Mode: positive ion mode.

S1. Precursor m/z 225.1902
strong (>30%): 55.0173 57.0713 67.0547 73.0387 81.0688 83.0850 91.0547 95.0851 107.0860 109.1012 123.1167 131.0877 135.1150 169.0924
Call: No annotation.

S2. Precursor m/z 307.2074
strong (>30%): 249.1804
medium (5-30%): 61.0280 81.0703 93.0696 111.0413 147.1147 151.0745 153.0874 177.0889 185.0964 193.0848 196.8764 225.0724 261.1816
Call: Fragments with one fitting formula: 93.0696 C7H9+, 81.0703 C6H9+, 61.0280 C2H5O2+.

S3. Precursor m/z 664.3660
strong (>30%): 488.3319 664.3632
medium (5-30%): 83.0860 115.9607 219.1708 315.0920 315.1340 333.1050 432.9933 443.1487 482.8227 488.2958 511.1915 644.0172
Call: Losses from the precursor: C6H8O6 to 488.3319. Fragments with one fitting formula: 83.0860 C6H11+.

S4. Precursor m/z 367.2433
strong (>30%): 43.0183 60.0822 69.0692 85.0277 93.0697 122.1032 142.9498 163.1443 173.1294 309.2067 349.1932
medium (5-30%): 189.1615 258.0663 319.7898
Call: Fragments with one fitting formula: 93.0697 C7H9+, 69.0692 C5H9+, 43.0183 C2H3O+.

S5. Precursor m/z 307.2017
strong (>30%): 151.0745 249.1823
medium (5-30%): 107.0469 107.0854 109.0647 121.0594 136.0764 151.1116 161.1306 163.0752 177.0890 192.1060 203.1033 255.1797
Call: Ion formula probably C17H27N2O3+.

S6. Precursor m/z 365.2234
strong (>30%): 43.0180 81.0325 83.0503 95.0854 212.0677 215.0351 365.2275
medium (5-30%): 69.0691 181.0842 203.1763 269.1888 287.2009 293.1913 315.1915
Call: Fragments with one fitting formula: 95.0854 C7H11+, 69.0691 C5H9+, 43.0180 C2H3O+.

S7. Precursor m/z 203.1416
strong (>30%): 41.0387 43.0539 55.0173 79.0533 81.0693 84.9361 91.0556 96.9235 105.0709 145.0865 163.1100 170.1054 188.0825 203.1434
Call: Fragments with one fitting formula: 81.0693 C6H9+, 55.0173 C3H3O+, 43.0539 C3H7+, 41.0387 C3H5+.

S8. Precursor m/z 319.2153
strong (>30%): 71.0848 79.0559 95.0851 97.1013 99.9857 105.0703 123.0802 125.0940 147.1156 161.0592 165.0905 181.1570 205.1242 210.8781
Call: Fragments with one fitting formula: 105.0703 C8H9+, 97.1013 C7H13+, 95.0851 C7H11+, 71.0848 C5H11+.

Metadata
Source: Homo sapiens
Mass spectrometer: 6545 Q-TOF LC/MS
Data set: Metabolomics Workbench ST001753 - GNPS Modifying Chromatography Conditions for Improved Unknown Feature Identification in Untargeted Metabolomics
Tags: GNPS
